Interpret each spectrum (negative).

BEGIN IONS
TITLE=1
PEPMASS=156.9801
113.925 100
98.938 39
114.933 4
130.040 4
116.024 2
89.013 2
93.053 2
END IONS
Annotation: Reads as inorganic or metal-containing ion. The spectrum may be mixed. It comes off at 3.7 min. Energy setting: 30.

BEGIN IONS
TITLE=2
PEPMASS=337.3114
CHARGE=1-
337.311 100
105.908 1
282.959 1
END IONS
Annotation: Ion formula probably C22H41O2-. A better scan would help confirm this. It comes off at 3.7 min. Energy setting: 30.

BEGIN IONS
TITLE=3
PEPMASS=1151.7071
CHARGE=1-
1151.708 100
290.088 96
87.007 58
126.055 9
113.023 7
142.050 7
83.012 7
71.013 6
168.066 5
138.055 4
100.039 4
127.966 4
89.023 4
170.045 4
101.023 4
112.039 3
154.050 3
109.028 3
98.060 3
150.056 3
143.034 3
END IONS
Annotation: Ion C57H103N2O21-, likely [M-H]- of C57H104N2O21; structure open. Class: Sphingolipids. It comes off at 3.8 min. Energy setting: 30.
Structure candidates for C57H104N2O21 [M-H]-, most likely first: GM3 d18:1/16:0, CCCCCCCCCCCCCC=CC(O)C(COC1OC(CO)C(OC2OC(CO)C(O)C(OC3(C(=O)O)CC(O)C(NC(C)=O)C(C(O)C(O)CO)O3)C2O)C(O)C1O)NC(=O)CCCCCCCCCCCCCCC (30%); GM3 d20:1/14:0, CCCCCCCCCCCCCCCC=CC(O)C(COC1OC(CO)C(OC2OC(CO)C(O)C(OC3(C(=O)O)CC(O)C(NC(C)=O)C(C(O)C(O)CO)O3)C2O)C(O)C1O)NC(=O)CCCCCCCCCCCCC (10%); CCCCCCCCCCCCCCC=CC(O)C(COC1OC(CO)C(OC2OC(CO)C(O)C(OC3(C(=O)O)CC(O)C(NC(C)=O)C(C(O)C(O)CO)O3)C2O)C(O)C1O)NC(=O)CCCCCCCCCCCCCC (3%); CCCCCCCCCC=CC(O)C(COC1OC(CO)C(OC2OC(CO)C(O)C(OC3(C(=O)O)CC(O)C(NC(C)=O)C(C(O)C(O)CO)O3)C2O)C(O)C1O)NC(=O)CCCCCCCCCCCCCCCCCCC (3%); not listed (54%)

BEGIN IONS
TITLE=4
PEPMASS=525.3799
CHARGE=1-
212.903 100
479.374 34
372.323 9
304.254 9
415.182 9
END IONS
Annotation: Ion formula probably C30H53O7-. A better scan would help confirm this. Some main peaks are unassigned, so the spectrum may be mixed. It comes off at 3.9 min. Energy setting: 30.

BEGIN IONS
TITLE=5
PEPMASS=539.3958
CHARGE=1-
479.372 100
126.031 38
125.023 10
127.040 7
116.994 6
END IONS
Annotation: Ion formula probably C31H55O7-. It comes off at 3.9 min. Energy setting: 30.

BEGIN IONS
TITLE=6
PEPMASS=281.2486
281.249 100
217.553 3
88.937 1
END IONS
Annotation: The ion is C18H33O2-. May be an in-source fragment. It comes off at 4.1 min. Energy setting: 30.

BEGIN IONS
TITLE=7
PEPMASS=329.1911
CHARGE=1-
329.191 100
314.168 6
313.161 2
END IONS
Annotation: [M-H]- of C24H26O, probably 2,4-Bis(1-methyl-1-phenylethyl)phenol, CC(C)(c1ccccc1)c1ccc(O)c(C(C)(C)c2ccccc2)c1. A better scan would help confirm this. It comes off at 4.2 min. Energy setting: 30.
Structure candidates for C24H26O [M-H]-, most likely first: 2,4-Bis(1-methyl-1-phenylethyl)phenol, CC(C)(c1ccccc1)c1ccc(O)c(C(C)(C)c2ccccc2)c1 (72%); not listed (28%)

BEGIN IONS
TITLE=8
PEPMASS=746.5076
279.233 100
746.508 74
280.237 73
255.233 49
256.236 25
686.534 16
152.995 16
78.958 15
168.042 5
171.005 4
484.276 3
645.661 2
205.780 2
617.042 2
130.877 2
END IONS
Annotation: Ion formula probably C40H74O10P-. It comes off at 4.2 min. Energy setting: 30.

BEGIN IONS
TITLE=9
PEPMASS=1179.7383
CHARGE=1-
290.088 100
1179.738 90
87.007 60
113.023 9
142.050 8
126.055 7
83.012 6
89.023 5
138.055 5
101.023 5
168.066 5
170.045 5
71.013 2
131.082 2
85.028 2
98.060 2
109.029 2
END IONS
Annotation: Ion C59H107N2O21-, likely [M-H]- of C59H108N2O21; structure open. Class: Sphingolipids. It comes off at 4.2 min. Energy setting: 30.
Structure candidates for C59H108N2O21 [M-H]-, most likely first: GM3 d18:1/18:0, CCCCCCCCCCCCCC=CC(O)C(COC1OC(CO)C(OC2OC(CO)C(O)C(OC3(C(=O)O)CC(O)C(NC(C)=O)C(C(O)C(O)CO)O3)C2O)C(O)C1O)NC(=O)CCCCCCCCCCCCCCCCC (27%); GM3 d20:1/16:0, CCCCCCCCCCCCCCCC=CC(O)C(COC1OC(CO)C(OC2OC(CO)C(O)C(OC3(C(=O)O)CC(O)C(NC(C)=O)C(C(O)C(O)CO)O3)C2O)C(O)C1O)NC(=O)CCCCCCCCCCCCCCC (13%); CCCCCCCCCCCCCCCCC=CC(O)C(COC1OC(CO)C(OC2OC(CO)C(O)C(OC3(C(=O)O)CC(O)C(NC(C)=O)C(C(O)C(O)CO)O3)C2O)C(O)C1O)NC(=O)CCCCCCCCCCCCCC (4%); CCCCCCCCCCCCCCCCCC=CC(O)C(COC1OC(CO)C(OC2OC(CO)C(O)C(OC3(C(=O)O)CC(O)C(NC(C)=O)C(C(O)C(O)CO)O3)C2O)C(O)C1O)NC(=O)CCCCCCCCCCCCC (4%); CCCCCCCCCCC=CC(O)C(COC1OC(CO)C(OC2OC(CO)C(O)C(OC3(C(=O)O)CC(O)C(NC(C)=O)C(C(O)C(O)CO)O3)C2O)C(O)C1O)NC(=O)CCCCCCCCCCCCCCCCCCCC (3%); not listed (49%)

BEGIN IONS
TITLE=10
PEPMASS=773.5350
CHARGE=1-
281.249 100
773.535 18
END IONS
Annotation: Ion C42H78O10P-, likely [M-H]- of C42H79O10P; structure open. It comes off at 4.3 min. Energy setting: 30.

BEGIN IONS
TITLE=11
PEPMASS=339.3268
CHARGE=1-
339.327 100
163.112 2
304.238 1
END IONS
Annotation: Ion formula probably C22H43O2-. May be an in-source fragment. It comes off at 4.3 min. Energy setting: 30.

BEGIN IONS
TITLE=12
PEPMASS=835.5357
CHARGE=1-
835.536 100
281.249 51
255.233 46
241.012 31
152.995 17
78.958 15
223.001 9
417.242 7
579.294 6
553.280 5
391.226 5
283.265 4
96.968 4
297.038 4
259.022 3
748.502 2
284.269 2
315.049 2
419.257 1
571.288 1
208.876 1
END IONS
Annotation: The ion is C46H77NO10P-. Class: Glycerophospholipids. The selected precursor is its M+1 isotope peak. It comes off at 4.4 min. Energy setting: 30.

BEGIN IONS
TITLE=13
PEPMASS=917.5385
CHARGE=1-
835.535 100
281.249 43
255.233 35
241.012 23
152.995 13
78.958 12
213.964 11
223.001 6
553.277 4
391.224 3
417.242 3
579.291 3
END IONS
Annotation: A weak lead: PI 37:4, C46H81O13P, [M+HCOO]-. This ion alone may not settle the call. It comes off at 4.4 min. Energy setting: 30.

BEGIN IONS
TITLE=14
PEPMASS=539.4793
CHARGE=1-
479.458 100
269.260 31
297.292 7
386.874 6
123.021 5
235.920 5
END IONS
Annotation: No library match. Tentative formulas, best first: C32H63N2O4- 0.34. Neutral losses: C2H4O2 to 479.458. It comes off at 4.4 min. Energy setting: 30.

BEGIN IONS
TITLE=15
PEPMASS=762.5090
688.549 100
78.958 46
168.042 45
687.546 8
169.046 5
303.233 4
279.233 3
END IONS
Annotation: Ion formula probably C43H73NO8P-. Some main peaks are unassigned, so the spectrum may be mixed. The spectrum may be mixed. It comes off at 4.6 min. Energy setting: 30.

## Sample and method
Organism: Homo sapiens
MS platform: Thermo Q Exactive HF hybrid Orbitrap
Material: iPSC-derived cardiomyocytes
Genotype: wild type
Time: 12 days
Method: reversed phase C18, negative mode
Treatment: fatty acid supplementation
Mass range: lowmz
Data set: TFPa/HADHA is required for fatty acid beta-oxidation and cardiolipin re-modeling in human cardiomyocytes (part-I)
